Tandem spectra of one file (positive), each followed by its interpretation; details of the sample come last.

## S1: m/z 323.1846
55.0550;286 = C4H7+
56.9657;352
67.0550;648 = C5H7+
79.0549;599 = C6H7+
81.0341;999 = C5H5O+
81.0706;530 = C6H9+
91.0548;617 = C7H7+
93.0704;672 = C7H9+
95.0497;410 = C6H7O+
95.0860;358 = C7H11+
105.0705;419 = C8H9+
107.0496;327 = C7H7O+
109.0652;349 = C7H9O+
119.0859;294 = C9H11+
131.0859;300 = C10H11+ (loss of C8H16O5)
135.0801;276 = C9H11O+ (loss of C9H16O4)
287.1651;319 = C18H23O3+ (loss of 2 H2O)
305.1751;362 = C18H25O4+ (loss of H2O)
Interpretation: Tentative composition C18H27O5+. Energy setting: 27.5.

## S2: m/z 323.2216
55.0550;505 = C4H7+
67.0550;999 = C5H7+
69.0706;479 = C5H9+
70.0412;547
79.0550;661 = C6H7+
81.0706;809 = C6H9+
91.0547;722 = C7H7+
93.0704;495 = C7H9+
95.0860;627 = C7H11+
105.0702;551 = C8H9+
107.0857;428 = C8H11+
109.1016;539 = C8H13+
119.0857;358 = C9H11+
121.0650;307 = C8H9O+
133.1011;641 = C10H13+ (loss of C9H18O4)
151.1117;503 = C10H15O+ (loss of C9H16O3)
273.1841;285
291.1954;669 = C18H27O3+ (loss of CH4O)
Interpretation: A weak lead: FA 18:4;O2 methyl ester, C19H30O4, [M+H]+. Energy setting: 27.5.

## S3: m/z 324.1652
60.0452;183 = C2H6NO+
69.0343;313 = C4H5O+
70.0659;312 = C4H8N+
84.0450;156 = C4H6NO+
84.0814;295 = C5H10N+
85.0290;604 = C4H5O2+
97.0288;246 = C5H5O2+
98.9759;208
116.9859;178
118.0864;138 = C5H12NO2+
145.0760;330
162.0766;165 = C6H12NO4+ (loss of C7H14O4)
162.1125;999 = C7H16NO3+ (loss of C6H10O5)
163.0394;182 = C9H7O3+ (loss of C4H19NO5)
163.0869;212
177.0069;133
237.0281;180
324.1639;337 = C13H26NO8+ precursor
Interpretation: C13H26NO8+; most likely C13H25NO8 as [M+H]+. No structure assigned. Energy setting: 27.5.

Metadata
Species named by the depositors: Morus alba
Mass spectrometer: Q Exactive
Title: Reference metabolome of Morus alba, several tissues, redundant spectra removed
